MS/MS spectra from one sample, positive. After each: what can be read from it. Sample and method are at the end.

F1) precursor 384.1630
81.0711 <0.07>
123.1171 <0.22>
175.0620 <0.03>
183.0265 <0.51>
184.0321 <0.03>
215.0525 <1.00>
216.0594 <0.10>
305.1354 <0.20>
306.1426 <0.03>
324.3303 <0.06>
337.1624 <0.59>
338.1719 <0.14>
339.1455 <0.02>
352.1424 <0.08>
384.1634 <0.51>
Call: Fragments: 215.0525 C7H12NaO6+, 183.0265 C6H8NaO5+, 123.1171 C9H15+, 81.0711 C6H9+. Ion C16H27NNaO8+, likely [M+Na]+ of C16H27NO8; structure open. Confidence 0.73. Retention 4.4 min.

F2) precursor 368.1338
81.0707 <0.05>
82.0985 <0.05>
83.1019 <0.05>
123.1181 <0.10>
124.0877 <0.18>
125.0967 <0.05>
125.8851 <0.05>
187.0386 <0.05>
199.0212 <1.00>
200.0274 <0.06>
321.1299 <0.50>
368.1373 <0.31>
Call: Fragments with one fitting formula: 125.0967 C8H13O+, 81.0707 C6H9+. Formula: undetermined. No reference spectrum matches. Retention 4.4 min.

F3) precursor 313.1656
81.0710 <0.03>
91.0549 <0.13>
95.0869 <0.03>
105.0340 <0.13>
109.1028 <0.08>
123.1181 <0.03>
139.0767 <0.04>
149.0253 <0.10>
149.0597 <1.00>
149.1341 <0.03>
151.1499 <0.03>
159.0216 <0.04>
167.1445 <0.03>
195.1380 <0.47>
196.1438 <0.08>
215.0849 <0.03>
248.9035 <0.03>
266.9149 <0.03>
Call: Fragment formulas: 195.1380 C12H19O2+, 149.0597 C9H9O2+, 105.0340 C7H5O+, 91.0549 C7H7+. Ion C16H25O6+, likely [M+H]+ of C16H24O6; structure open. Confidence 0.82. Retention 4.4 min.
Structure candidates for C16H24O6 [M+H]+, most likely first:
- 2-[2-[2-(2-methoxyethoxy)ethoxy]ethoxy]ethyl benzoate, COCCOCCOCCOCCOC(=O)c1ccccc1, p=30%
- something else, p=70%

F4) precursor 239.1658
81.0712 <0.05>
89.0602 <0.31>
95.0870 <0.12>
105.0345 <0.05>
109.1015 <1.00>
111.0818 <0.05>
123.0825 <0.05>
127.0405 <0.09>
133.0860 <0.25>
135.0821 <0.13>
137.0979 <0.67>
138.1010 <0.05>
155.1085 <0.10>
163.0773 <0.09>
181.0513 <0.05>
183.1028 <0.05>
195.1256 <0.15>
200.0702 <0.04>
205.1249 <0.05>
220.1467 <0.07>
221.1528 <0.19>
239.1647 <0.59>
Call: Peaks explained: 183.1028 C10H15O3+, 111.0818 C7H11O+, 109.1015 C8H13+, 105.0345 C7H5O+. Ion C14H23O3+, likely [M+H]+ of C14H22O3; structure open. Confidence 0.70. Retention 4.5 min.

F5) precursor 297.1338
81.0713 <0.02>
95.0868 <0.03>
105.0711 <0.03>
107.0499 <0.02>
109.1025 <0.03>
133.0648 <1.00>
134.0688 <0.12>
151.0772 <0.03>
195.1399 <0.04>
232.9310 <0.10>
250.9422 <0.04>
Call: Ion C15H21O6+, likely [M+H]+ of C15H20O6; structure open. Confidence 0.84. Retention 4.5 min.

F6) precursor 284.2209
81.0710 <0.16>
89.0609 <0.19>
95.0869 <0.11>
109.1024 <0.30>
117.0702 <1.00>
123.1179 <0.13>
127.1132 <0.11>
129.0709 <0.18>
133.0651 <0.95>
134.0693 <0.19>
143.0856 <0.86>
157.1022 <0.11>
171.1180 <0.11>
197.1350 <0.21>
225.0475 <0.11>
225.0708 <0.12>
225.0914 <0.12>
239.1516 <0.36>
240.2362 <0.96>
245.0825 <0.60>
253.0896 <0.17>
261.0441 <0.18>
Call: Formula: undetermined. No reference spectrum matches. Retention 4.5 min.

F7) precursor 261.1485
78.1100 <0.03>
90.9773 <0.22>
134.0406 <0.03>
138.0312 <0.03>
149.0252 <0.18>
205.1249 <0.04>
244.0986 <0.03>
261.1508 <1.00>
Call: Best ion formula, uncertain: C16H21O3+. This ion alone may not settle the call. Retention 4.5 min.

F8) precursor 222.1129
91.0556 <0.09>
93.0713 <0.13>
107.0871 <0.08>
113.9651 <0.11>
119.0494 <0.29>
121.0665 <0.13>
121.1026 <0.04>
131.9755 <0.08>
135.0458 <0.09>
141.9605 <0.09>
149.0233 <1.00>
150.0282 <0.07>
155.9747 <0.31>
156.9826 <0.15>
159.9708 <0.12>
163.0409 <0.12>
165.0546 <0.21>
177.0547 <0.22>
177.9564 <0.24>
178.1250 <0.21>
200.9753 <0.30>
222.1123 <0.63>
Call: Mass differences fit C2H7N to 177.0547, C3H9N to 163.0409, C5H7NO3 to 93.0713. The ion is C12H16NO3+. This scan alone may not settle the call. Retention 4.5 min.

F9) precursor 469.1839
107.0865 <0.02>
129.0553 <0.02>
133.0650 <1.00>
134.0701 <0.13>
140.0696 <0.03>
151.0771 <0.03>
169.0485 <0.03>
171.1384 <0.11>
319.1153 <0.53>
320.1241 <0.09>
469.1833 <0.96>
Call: Peaks explained: 319.1153 C15H20NaO6+, 171.1384 C10H19O2+, 133.0650 C9H9O+. Best ion formula, uncertain: C24H30NaO8+. Confidence 0.54. Retention 4.6 min.

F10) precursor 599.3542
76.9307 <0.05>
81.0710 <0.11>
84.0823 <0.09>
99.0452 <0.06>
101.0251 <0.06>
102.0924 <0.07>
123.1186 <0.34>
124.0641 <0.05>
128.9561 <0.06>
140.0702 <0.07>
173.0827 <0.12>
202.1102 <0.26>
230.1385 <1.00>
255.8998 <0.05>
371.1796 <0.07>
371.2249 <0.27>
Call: Fragments with one fitting formula: 173.0827 C9H9N4+, 102.0924 C5H12NO+. Formula: undetermined. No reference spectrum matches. Retention 4.6 min.

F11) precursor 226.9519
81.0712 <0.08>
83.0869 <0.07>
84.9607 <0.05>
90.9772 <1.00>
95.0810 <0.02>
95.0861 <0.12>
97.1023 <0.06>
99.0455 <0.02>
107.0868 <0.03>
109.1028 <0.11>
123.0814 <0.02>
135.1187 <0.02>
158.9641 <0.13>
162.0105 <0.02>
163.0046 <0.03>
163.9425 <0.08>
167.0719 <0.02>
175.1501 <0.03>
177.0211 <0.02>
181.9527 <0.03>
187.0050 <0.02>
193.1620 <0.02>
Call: Probably not a sample metabolite as such: salt cluster ion, C3H3O6Na4+. Confidence 0.97. Retention 4.6 min.

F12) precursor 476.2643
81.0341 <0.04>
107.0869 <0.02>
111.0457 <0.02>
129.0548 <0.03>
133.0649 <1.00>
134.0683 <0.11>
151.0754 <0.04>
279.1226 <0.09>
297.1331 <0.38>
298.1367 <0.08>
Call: Assigned ions: 297.1331 C15H21O6+, 279.1226 C15H19O5+, 133.0649 C9H9O+. Best ion formula, uncertain: C26H38NO7+. Confidence 0.52. Retention 4.6 min.

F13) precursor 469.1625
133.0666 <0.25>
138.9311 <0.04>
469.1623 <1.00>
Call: Best ion formula, uncertain: C24H30KO7+. This ion alone may not settle the call. Retention 4.6 min.

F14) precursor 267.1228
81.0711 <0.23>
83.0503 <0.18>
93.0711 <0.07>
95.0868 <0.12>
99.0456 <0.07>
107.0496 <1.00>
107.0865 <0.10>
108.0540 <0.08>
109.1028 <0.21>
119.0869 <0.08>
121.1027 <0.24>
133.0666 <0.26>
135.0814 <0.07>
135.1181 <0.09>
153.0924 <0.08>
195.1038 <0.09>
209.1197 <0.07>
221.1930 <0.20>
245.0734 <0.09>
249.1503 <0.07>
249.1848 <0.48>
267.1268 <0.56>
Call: Fragments with one fitting formula: 135.1181 C10H15+, 107.0865 C8H11+, 107.0496 C7H7O+. Formula: undetermined. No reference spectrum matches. Retention 4.7 min.

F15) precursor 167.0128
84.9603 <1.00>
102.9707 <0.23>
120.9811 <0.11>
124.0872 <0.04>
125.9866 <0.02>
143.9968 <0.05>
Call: Likely inorganic or metal-containing ion. Confidence 0.80. Retention 4.7 min.

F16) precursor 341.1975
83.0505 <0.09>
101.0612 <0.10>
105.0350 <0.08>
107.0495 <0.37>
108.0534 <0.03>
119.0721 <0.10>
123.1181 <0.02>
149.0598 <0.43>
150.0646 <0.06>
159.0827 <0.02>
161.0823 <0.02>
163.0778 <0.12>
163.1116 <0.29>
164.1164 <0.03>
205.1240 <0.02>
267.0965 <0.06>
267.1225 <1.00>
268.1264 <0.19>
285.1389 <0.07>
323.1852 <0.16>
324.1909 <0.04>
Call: Fragments with one fitting formula: 107.0495 C7H7O+. Tentative formulas, best first: C18H29O6+ (48% of fragment height). If right, neutral C18H28O6, [M+H]+. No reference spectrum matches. Retention 4.7 min.

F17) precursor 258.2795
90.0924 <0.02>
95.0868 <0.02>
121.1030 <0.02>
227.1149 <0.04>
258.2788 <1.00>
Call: Assigned ions: 95.0868 C7H11+, 90.0924 C4H12NO+. Best ion formula, uncertain: C16H36NO+. Retention 4.7 min.

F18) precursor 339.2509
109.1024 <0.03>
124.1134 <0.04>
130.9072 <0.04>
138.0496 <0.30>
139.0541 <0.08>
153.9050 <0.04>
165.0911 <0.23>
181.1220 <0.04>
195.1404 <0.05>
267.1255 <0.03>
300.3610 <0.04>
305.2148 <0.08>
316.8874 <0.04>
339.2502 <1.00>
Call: The ion is C18H36NaO4+. This scan alone may not settle the call. Retention 4.7 min.

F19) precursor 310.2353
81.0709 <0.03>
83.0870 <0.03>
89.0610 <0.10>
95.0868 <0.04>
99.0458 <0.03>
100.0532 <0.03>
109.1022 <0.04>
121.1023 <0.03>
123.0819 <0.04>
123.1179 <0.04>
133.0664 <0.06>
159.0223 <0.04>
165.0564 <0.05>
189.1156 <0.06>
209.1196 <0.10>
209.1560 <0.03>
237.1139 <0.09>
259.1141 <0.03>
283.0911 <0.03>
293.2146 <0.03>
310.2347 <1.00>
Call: The ion is C16H33NNaO3+. This ion alone may not settle the call. Retention 4.8 min.

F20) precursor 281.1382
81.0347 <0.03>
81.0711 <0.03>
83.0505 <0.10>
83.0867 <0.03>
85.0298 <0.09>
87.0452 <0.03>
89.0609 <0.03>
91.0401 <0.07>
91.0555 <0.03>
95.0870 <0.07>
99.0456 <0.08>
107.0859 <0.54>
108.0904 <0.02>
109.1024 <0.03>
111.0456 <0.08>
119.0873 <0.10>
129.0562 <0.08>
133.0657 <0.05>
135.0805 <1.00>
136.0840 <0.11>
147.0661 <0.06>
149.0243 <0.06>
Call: Mass differences fit C6H10O4 to 135.0805. Ion C15H21O5+, likely [M+H]+ of C15H20O5; structure open. This scan alone may not settle the call. Confidence 0.90. Retention 4.9 min.

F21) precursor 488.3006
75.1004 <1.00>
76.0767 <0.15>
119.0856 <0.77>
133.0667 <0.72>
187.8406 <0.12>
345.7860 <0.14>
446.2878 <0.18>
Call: Assigned ions: 119.0856 C9H11+, 76.0767 C3H10NO+. Best ion formula, uncertain: C28H42NO6+. Retention 4.9 min.

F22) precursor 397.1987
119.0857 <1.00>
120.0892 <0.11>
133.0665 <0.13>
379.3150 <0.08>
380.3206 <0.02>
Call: Best ion formula, uncertain: C19H34KO6+. This ion alone may not settle the call. Confidence 0.59. Retention 4.9 min.

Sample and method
Listed for the study as a whole: Homo sapiens, environmental samples
Instrument: Orbitrap (Q-Exactive)
Study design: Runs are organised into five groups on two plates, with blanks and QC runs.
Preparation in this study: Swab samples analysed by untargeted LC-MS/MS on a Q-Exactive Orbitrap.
Material: swab
Accession: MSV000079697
